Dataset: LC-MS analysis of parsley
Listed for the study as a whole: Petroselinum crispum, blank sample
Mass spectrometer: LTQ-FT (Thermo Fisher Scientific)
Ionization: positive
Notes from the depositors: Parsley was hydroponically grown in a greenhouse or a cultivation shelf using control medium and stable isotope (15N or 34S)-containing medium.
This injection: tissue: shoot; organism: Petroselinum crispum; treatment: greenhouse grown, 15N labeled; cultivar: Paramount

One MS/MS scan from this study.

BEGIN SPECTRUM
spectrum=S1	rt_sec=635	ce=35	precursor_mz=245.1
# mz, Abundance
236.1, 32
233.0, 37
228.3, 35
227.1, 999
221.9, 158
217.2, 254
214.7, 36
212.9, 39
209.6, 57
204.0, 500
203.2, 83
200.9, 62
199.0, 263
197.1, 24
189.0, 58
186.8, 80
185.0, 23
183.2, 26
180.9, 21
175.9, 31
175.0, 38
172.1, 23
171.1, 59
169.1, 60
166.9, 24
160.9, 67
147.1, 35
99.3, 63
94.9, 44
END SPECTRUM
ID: Ion formula probably C15H17O3+. This spectrum alone may not be enough to confirm it.
